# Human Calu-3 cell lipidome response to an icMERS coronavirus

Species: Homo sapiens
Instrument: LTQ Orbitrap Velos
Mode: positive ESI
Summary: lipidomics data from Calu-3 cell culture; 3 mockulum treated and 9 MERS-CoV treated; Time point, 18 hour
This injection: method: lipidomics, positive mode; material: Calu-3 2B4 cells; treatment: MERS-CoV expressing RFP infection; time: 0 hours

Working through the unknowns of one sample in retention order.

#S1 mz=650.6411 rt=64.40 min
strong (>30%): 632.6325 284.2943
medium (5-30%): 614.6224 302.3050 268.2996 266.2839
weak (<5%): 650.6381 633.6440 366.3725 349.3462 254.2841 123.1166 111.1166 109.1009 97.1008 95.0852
Tentatively the lipid Cer 42:1;O2 (C42H83NO3, [M+H]+). Confidence 0.67.
Peaks: m/z 266.2839 C18H36N+; m/z 268.2996 C18H38N+; m/z 284.2943 C18H38NO+; m/z 302.3050 C18H40NO2+; m/z 614.6224 C42H80NO+ (loss of 2 H2O); m/z 632.6325 C42H82NO2+ (loss of H2O); m/z 650.6381 precursor

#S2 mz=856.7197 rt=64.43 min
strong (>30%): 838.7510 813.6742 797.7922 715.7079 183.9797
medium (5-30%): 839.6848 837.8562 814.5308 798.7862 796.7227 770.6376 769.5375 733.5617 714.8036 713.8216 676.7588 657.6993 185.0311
Ion formula probably C50H98NO9+. A better scan would help confirm this. Much of the strong signal is not assigned to this ion.

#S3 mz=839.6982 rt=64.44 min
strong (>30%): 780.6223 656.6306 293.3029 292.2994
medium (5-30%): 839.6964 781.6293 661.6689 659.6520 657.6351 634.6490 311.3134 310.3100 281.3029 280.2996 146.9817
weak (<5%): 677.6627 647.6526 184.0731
Tentatively the lipid SM 42:0;O2 (C47H97N2O6P, [M+Na]+). Confidence 0.59.
Peaks: m/z 146.9817 C2H5NaO4P+; m/z 280.2996 C19H38N+; m/z 292.2994 C20H38N+; m/z 310.3100 C20H40NO+; m/z 634.6490 C42H84NO2+; m/z 780.6223 C44H88NNaO6P+ (loss of C3H9N); m/z 839.6964 precursor

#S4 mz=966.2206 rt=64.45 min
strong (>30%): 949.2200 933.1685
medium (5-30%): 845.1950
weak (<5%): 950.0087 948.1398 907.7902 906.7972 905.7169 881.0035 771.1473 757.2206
Likely siloxane background ion. A better scan would help confirm this. Confidence 0.93.

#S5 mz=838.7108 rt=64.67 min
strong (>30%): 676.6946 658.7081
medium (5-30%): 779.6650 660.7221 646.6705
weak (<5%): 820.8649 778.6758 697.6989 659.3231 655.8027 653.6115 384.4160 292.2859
The ion is C50H96NO8+. A better scan would help confirm this.

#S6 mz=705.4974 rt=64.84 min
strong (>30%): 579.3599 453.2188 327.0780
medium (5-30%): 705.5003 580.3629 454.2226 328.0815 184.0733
Ion formula probably C45H70O4P+. Confidence 0.67.
Ranked candidates for C45H69O4P [M+H]+: 9% tris(2-nonylphenyl) phosphate, CCCCCCCCCc1ccccc1OP(=O)(Oc1ccccc1CCCCCCCCC)Oc1ccccc1CCCCCCCCC; 7% tris[2-(7-methyloctyl)phenyl] phosphate, CC(C)CCCCCCc1ccccc1OP(=O)(Oc1ccccc1CCCCCCC(C)C)Oc1ccccc1CCCCCCC(C)C; 7% tris(4-nonylphenyl) phosphate, CCCCCCCCCc1ccc(OP(=O)(Oc2ccc(CCCCCCCCC)cc2)Oc2ccc(CCCCCCCCC)cc2)cc1; 4% CCCCCCC(C)(C)c1ccc(OP(=O)(Oc2ccc(C(C)(C)CCCCCC)cc2)Oc2ccc(C(C)(C)CCCCCC)cc2)cc1 (in silico); 73% not listed
Peaks: m/z 327.0780 C18H16O4P+; m/z 453.2188 C27H34O4P+; m/z 579.3599 C36H52O4P+; m/z 705.5003 precursor

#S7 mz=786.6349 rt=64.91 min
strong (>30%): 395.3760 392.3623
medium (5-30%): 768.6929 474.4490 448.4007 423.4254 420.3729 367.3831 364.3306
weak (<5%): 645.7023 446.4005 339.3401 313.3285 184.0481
The ion is C45H89NO7P+. A better scan would help confirm this.

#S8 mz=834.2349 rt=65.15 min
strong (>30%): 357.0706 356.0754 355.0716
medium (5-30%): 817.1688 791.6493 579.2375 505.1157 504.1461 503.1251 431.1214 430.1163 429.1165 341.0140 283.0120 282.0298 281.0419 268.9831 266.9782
Likely siloxane background ion. A better scan would help confirm this. Confidence 0.93.

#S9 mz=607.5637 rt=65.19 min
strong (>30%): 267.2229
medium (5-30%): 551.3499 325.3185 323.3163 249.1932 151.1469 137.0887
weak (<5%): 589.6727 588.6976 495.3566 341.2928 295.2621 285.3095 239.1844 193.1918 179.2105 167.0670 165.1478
The ion is C39H75O4+. A better scan would help confirm this.

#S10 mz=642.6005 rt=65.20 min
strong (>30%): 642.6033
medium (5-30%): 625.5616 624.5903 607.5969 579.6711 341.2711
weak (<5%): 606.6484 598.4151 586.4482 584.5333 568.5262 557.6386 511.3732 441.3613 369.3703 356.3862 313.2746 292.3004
Ion formula probably C39H80NO5+.

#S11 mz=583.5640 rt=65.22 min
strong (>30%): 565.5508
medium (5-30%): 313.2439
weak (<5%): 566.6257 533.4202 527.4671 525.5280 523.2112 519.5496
Ion formula probably C37H75O4+. A better scan would help confirm this.

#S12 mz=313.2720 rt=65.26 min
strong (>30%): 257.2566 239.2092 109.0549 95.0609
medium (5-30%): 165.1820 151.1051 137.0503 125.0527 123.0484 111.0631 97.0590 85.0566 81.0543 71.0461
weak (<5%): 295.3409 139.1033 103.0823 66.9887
Ion formula probably C19H37O3+. A better scan would help confirm this. Much of the strong signal is not assigned to this ion.

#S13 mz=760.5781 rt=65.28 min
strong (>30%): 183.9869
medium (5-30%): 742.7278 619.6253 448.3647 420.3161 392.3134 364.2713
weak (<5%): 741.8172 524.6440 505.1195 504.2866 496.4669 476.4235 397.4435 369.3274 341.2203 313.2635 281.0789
Ion formula probably C42H83NO8P+. A better scan would help confirm this.

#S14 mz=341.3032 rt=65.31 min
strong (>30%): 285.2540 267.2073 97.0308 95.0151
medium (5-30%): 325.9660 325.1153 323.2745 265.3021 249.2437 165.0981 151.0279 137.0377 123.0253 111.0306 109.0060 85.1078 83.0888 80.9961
Ion formula probably C21H41O3+. A better scan would help confirm this. Much of the strong signal is not assigned to this ion.

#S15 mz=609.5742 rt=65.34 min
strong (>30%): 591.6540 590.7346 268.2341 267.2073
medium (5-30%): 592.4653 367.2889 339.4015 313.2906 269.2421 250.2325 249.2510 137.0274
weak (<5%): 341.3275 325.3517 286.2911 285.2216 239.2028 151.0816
Likely inorganic or metal-containing ion. A better scan would help confirm this. Confidence 0.72.

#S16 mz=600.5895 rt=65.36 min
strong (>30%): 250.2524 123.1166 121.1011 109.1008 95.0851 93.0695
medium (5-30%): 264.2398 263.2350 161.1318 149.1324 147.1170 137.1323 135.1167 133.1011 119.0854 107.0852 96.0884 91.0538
Ion formula probably C37H78NO4+. This ion alone may not settle the call. Confidence 0.62.
Peaks: m/z 91.0538 C7H7+; m/z 93.0695 C7H9+; m/z 95.0851 C7H11+; m/z 107.0852 C8H11+; m/z 109.1008 C8H13+; m/z 119.0854 C9H11+; m/z 121.1011 C9H13+; m/z 123.1166 C9H15+; m/z 133.1011 C10H13+; m/z 135.1167 C10H15+; m/z 137.1323 C10H17+; m/z 147.1170 C11H15+; m/z 149.1324 C11H17+; m/z 161.1318 C12H17+; m/z 250.2524 C17H32N+

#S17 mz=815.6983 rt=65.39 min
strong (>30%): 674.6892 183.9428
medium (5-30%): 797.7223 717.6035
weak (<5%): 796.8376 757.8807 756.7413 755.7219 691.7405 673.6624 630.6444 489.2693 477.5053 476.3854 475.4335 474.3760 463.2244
The ion is C47H96N2O6P+. A better scan would help confirm this. Much of the strong signal is not assigned to this ion.

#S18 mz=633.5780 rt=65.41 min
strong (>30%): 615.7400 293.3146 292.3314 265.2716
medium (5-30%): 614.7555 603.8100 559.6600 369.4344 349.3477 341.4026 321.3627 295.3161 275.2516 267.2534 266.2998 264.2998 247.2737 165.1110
Ion formula probably C41H77O4+. A better scan would help confirm this.

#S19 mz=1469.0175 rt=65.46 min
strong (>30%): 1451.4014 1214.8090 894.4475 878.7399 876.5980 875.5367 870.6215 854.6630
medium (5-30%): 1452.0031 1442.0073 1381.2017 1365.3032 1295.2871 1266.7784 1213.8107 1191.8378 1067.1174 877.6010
Ion formula probably C81H148NO17P2+. A better scan would help confirm this.

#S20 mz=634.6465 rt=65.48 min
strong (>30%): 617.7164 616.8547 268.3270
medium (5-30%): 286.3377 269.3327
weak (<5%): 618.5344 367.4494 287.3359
The ion is C42H84NO2+. A better scan would help confirm this. Much of the strong signal is not assigned to this ion.

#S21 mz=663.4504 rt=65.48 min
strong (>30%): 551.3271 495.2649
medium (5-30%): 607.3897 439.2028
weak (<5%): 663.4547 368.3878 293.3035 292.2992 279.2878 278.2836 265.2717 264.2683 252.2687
Likely Tris(2,4-di-tert-butylphenyl)phosphate, CC(C)(C)c1ccc(OP(=O)(Oc2ccc(C(C)(C)C)cc2C(C)(C)C)Oc2ccc(C(C)(C)C)cc2C(C)(C)C)c(C(C)(C)C)c1 or a close isomer (C42H63O4P, [M+H]+). Class: Organic phosphoric acids and derivatives. Confidence 0.75.
Ranked candidates for C42H63O4P [M+H]+: 40% Tris(2,4-di-tert-butylphenyl)phosphate, CC(C)(C)c1ccc(OP(=O)(Oc2ccc(C(C)(C)C)cc2C(C)(C)C)Oc2ccc(C(C)(C)C)cc2C(C)(C)C)c(C(C)(C)C)c1; 4% tris(3,5-ditert-butylphenyl) phosphate, CC(C)(C)c1cc(OP(=O)(Oc2cc(C(C)(C)C)cc(C(C)(C)C)c2)Oc2cc(C(C)(C)C)cc(C(C)(C)C)c2)cc(C(C)(C)C)c1; 56% not listed
Peaks: m/z 439.2028 C26H32O4P+; m/z 495.2649 C30H40O4P+; m/z 551.3271 C34H48O4P+; m/z 607.3897 C38H56O4P+ (loss of C4H8); m/z 663.4547 precursor

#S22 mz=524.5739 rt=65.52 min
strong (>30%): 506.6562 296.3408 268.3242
Ion formula probably C35H74NO+.

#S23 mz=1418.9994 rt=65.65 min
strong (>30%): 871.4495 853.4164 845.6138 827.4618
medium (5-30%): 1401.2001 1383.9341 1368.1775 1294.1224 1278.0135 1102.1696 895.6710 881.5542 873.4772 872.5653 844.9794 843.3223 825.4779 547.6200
Ion formula probably C77H146NO17P2+. Much of the strong signal is not assigned to this ion.

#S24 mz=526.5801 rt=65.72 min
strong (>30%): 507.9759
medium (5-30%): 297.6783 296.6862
Likely inorganic or metal-containing ion. Confidence 0.80.

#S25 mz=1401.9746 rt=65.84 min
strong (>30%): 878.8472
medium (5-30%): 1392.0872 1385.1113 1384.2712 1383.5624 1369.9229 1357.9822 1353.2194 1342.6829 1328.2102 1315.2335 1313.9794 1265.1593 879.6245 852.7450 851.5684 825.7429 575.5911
Ion formula probably C77H143O17P2+. This ion alone may not settle the call. Much of the strong signal is not assigned to this ion.
